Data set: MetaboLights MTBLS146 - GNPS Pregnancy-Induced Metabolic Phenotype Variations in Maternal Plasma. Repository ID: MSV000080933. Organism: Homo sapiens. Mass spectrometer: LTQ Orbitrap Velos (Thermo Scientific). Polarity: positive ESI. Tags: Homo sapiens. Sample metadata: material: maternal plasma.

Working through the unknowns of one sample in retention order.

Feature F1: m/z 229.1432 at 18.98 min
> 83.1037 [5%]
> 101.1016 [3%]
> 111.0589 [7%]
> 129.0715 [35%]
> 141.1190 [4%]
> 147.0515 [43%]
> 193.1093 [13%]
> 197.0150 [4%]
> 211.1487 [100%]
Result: Ion formula C12H21O4+; adduct and structure open. A better scan would help confirm this. Much of the strong signal is not assigned to this ion.

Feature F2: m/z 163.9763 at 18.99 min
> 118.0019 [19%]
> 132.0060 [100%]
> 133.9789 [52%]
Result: Likely inorganic or metal-containing ion. A better scan would help confirm this.

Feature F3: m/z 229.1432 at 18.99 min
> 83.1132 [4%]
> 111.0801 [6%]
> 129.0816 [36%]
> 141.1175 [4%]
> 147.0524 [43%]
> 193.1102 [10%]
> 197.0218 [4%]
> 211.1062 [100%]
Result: Tentative composition C12H21O4+. A better scan would help confirm this. Much of the strong signal is not assigned to this ion.

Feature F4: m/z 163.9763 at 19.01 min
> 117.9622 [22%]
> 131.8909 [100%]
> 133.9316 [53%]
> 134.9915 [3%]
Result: Likely inorganic or metal-containing ion.

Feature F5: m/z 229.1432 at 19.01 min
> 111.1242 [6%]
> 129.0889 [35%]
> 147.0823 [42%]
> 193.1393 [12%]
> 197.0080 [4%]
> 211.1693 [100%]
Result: Tentative composition C12H21O4+. A better scan would help confirm this. Much of the strong signal is not assigned to this ion.

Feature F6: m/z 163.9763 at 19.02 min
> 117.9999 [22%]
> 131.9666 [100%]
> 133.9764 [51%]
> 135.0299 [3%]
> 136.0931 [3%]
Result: Likely inorganic or metal-containing ion. A better scan would help confirm this.

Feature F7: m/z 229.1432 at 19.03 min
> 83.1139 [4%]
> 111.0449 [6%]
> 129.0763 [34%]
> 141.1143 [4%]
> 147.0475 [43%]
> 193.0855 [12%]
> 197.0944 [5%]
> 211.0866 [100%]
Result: Ion formula C12H21O4+; adduct and structure open. A better scan would help confirm this. Much of the strong signal is not assigned to this ion.

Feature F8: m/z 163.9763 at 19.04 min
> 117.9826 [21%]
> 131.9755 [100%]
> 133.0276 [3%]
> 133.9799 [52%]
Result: Likely inorganic or metal-containing ion. A better scan would help confirm this.

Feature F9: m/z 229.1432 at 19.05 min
> 83.1087 [5%]
> 111.0947 [6%]
> 129.0904 [37%] (C7H13O2+)
> 141.1400 [4%]
> 147.0761 [42%]
> 193.1267 [12%]
> 197.0395 [5%]
> 211.1340 [100%] (C12H19O3+ loss of H2O)
Result: Tentative composition C12H21O4+.

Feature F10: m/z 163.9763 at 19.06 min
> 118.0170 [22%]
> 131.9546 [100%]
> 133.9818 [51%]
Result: Likely inorganic or metal-containing ion. A better scan would help confirm this.

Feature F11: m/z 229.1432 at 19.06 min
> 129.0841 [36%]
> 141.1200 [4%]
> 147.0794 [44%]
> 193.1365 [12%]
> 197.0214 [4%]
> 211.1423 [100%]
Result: C12H21O4+; most likely C12H20O4 as [M+H]+. No structure assigned. Much of the strong signal is not assigned to this ion.

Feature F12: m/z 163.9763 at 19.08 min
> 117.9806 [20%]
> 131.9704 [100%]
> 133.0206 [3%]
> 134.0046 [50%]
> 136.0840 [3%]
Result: Likely inorganic or metal-containing ion. A better scan would help confirm this.

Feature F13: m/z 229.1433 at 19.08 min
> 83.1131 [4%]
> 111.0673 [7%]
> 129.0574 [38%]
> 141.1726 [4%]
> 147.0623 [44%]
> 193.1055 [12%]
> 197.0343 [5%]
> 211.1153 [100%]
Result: Ion formula C12H21O4+; adduct and structure open. A better scan would help confirm this. Much of the strong signal is not assigned to this ion.

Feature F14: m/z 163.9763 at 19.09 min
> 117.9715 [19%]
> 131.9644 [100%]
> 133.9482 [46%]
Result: Probably not a sample metabolite as such: iron adduct ion, FeC3H8O4+. A better scan would help confirm this.

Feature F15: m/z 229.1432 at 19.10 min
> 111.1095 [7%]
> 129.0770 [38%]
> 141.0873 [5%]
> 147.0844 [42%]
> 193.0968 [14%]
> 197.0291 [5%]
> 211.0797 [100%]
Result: Tentative composition C12H21O4+. A better scan would help confirm this. Much of the strong signal is not assigned to this ion.

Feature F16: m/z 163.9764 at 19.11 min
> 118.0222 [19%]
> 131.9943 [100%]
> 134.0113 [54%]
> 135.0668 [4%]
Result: Likely inorganic or metal-containing ion. A better scan would help confirm this.
